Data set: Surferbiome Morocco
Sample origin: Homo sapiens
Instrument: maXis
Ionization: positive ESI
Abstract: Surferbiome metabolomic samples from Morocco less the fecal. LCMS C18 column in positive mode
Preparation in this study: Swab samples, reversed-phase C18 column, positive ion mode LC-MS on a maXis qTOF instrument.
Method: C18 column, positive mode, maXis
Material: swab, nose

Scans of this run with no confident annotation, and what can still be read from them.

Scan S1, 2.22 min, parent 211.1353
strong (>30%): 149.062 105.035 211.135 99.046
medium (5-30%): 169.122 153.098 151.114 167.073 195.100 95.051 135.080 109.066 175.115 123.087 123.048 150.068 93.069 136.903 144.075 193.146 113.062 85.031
Best ion formula, uncertain: C12H19O3+.
Assigned peaks: 93.069: C7H9+; 95.051: C6H7O+; 99.046: C5H7O2+; 105.035: C7H5O+; 109.066: C7H9O+; 113.062: C6H9O2+ (C6H10O lost); 135.080: C9H11O+ (C3H8O2 lost); 149.062: C9H9O2+ (C3H10O lost); 151.114: C10H15O+ (C2H4O2 lost); 167.073: C9H11O3+ (C3H8 lost); 211.135: C12H19O3+ precursor

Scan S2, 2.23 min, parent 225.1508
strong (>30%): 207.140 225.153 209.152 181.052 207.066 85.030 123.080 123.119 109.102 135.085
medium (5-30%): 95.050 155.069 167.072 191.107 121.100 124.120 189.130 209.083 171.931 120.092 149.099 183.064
Best ion formula, uncertain: C13H21O3+.

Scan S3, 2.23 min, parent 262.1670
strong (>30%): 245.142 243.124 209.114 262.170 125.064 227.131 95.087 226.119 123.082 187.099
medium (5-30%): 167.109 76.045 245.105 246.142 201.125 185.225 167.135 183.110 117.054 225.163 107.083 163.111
Best ion formula, uncertain: C12H24NO5+. This scan alone may not settle the call.

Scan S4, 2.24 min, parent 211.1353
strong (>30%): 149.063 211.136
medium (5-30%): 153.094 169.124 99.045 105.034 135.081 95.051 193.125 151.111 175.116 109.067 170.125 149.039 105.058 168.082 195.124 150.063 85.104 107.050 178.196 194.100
Likely formula C12H18O3 ([M+H]+, ion C12H19O3+). This scan alone may not settle the call.
Assigned peaks: 95.051: C6H7O+; 99.045: C5H7O2+; 105.034: C7H5O+; 107.050: C7H7O+; 109.067: C7H9O+; 135.081: C9H11O+ (C3H8O2 lost); 151.111: C10H15O+ (C2H4O2 lost); 153.094: C9H13O2+ (C3H6O lost); 169.124: C10H17O2+ (C2H2O lost); 193.125: C12H17O2+ (H2O lost); 211.136: C12H19O3+ precursor

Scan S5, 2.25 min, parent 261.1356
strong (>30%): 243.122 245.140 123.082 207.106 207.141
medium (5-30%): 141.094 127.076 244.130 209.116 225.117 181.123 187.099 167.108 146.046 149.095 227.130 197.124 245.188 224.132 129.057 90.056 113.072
Low-mass fragments fit 141.094 C8H13O2+, 113.072 C5H9N2O+, 90.056 C3H8NO2+. No confident formula. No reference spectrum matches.

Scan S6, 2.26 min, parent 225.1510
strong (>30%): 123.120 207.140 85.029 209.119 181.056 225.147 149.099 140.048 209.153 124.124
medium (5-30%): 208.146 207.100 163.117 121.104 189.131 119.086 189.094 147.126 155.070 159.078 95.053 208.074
Best ion formula, uncertain: C13H21O3+. Much of the strong signal is not assigned to this ion.

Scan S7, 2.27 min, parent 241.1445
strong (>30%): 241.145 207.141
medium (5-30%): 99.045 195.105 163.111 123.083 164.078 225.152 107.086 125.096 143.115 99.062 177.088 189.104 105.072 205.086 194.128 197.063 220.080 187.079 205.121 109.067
Best ion formula, uncertain: C13H21O4+.

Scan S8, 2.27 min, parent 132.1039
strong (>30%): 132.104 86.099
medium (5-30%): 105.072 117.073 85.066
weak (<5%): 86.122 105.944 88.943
Likely formula C6H13NO2 ([M+H]+, ion C6H14NO2+).
Possible structures for C6H13NO2 [M+H]+ (probability): Leucine, CC(C)CC(N)C(=O)O: 14%; Isoleucine, CCC(C)C(N)C(=O)O: 4%; other: 82%
Assigned peaks: 85.066: C5H9O+ (CH5NO lost); 86.099: C5H12N+ (CH2O2 lost); 132.104: C6H14NO2+ precursor

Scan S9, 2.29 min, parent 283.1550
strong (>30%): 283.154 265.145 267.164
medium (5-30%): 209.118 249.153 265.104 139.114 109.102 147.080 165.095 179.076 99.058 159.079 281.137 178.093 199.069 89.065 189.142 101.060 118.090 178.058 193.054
Best ion formula, uncertain: C15H23O5+. This scan alone may not settle the call. Much of the strong signal is not assigned to this ion.

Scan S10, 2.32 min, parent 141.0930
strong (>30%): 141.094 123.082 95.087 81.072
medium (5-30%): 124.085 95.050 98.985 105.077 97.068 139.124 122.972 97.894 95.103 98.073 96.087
The ion is C8H13O2+. This scan alone may not settle the call.
Assigned peaks: 81.072: C6H9+ (C2H4O2 lost); 95.050: C6H7O+ (C2H6O lost); 95.087: C7H11+ (CH2O2 lost); 123.082: C8H11O+ (H2O lost); 141.094: C8H13O2+ precursor

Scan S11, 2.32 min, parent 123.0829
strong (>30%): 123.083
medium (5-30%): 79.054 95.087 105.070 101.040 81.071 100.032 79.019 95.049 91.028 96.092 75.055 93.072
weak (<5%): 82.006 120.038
Mass differences fit CO to 95.087, CH2O to 93.072. Low-mass fragments fit 95.087 C7H11+, 93.072 C7H9+. No confident formula. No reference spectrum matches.

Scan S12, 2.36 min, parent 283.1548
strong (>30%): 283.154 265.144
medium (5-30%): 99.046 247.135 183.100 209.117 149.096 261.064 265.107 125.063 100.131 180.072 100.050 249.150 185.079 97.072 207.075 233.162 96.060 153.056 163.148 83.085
Best ion formula, uncertain: C15H23O5+.

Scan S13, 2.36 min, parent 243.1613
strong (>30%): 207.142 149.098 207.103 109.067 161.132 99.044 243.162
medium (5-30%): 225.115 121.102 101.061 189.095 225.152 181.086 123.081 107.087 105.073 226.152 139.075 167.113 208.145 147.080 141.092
Best ion formula, uncertain: C13H23O4+.
Assigned peaks: 99.044: C5H7O2+; 101.061: C5H9O2+; 107.087: C8H11+; 109.067: C7H9O+; 121.102: C9H13+; 123.081: C8H11O+; 139.075: C8H11O2+; 141.092: C8H13O2+; 149.098: C10H13O+ (C3H10O3 lost); 161.132: C12H17+ (CH6O4 lost); 181.086: C10H13O3+ (C3H10O lost); 207.142: C13H19O2+ (2 H2O lost); 225.152: C13H21O3+ (H2O lost); 243.162: C13H23O4+ precursor

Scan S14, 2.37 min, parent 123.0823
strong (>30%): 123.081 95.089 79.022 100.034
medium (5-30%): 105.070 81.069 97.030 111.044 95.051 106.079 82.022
The ion is C8H11O+. This scan alone may not settle the call.

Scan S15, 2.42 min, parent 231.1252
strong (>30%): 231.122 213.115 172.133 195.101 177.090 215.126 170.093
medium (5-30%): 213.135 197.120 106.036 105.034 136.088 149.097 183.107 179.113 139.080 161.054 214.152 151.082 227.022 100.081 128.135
Best ion formula, uncertain: C11H19O5+. This scan alone may not settle the call.

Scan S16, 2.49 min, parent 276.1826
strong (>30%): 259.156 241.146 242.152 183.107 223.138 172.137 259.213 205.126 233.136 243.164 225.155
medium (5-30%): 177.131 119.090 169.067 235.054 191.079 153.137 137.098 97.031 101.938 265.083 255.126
Best ion formula, uncertain: C13H26NO5+. Much of the strong signal is not assigned to this ion.

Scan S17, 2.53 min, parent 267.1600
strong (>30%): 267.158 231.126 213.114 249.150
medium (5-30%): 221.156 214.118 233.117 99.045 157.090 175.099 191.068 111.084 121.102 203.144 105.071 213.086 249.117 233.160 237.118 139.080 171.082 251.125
Mass differences fit H2O to 249.150, CH2O2 to 221.156, CH2O2 + H2O to 203.144, C6H10O4 to 121.102. Low-mass fragments fit 121.102 C9H13+. No confident formula. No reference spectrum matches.

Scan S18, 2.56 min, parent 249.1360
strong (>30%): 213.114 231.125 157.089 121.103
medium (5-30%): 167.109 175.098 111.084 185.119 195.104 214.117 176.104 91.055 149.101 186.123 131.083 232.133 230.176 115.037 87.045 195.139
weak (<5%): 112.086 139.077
A weak lead: MG 8:1;O2, C11H20O6, [M+H]+. This scan alone may not settle the call.
Assigned peaks: 87.045: C4H7O2+; 91.055: C7H7+; 121.103: C9H13+; 139.077: C8H11O2+; 157.089: C8H13O3+ (C3H8O3 lost); 167.109: C10H15O2+ (CH6O4 lost); 175.098: C8H15O4+ (C3H6O2 lost); 185.119: C10H17O3+ (CH2O2 + H2O lost); 195.104: C11H15O3+ (3 H2O lost); 213.114: C11H17O4+ (2 H2O lost); 231.125: C11H19O5+ (H2O lost)

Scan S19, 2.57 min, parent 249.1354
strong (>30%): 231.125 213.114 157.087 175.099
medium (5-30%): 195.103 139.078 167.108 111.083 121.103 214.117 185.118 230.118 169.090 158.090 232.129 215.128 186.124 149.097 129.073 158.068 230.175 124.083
A weak lead: MG 8:1;O2, C11H20O6, [M+H]+.
Assigned peaks: 111.083: C7H11O+; 121.103: C9H13+; 129.073: C10H9+; 139.078: C8H11O2+; 149.097: C10H13O+; 157.087: C8H13O3+ (C3H8O3 lost); 167.108: C10H15O2+ (CH6O4 lost); 175.099: C8H15O4+ (C3H6O2 lost); 185.118: C10H17O3+ (CH2O2 + H2O lost); 195.103: C11H15O3+ (3 H2O lost); 213.114: C11H17O4+ (2 H2O lost); 231.125: C11H19O5+ (H2O lost)

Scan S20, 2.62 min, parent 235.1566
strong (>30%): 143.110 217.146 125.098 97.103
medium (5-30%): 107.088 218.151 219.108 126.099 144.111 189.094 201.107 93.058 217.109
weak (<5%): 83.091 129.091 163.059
A weak lead: MG 8:0;O, C11H22O5, [M+H]+.
Assigned peaks: 97.103: C7H13+; 107.088: C8H11+; 125.098: C8H13O+; 129.091: C7H13O2+; 143.110: C8H15O2+ (C3H8O3 lost); 217.146: C11H21O4+ (H2O lost)

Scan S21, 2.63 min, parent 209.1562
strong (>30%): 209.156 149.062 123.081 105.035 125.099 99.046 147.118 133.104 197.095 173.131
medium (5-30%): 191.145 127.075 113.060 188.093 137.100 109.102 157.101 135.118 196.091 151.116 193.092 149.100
Best ion formula, uncertain: C13H21O2+.

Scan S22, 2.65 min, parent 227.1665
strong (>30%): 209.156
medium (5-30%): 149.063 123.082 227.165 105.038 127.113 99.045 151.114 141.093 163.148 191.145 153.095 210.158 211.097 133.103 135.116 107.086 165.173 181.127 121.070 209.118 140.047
Best ion formula, uncertain: C13H23O3+.
Assigned peaks: 99.045: C5H7O2+; 107.086: C8H11+; 123.082: C8H11O+; 127.113: C8H15O+; 133.103: C10H13+ (C3H10O3 lost); 141.093: C8H13O2+ (C5H10O lost); 151.114: C10H15O+ (C3H8O2 lost); 191.145: C13H19O+ (2 H2O lost); 209.156: C13H21O2+ (H2O lost); 227.165: C13H23O3+ precursor
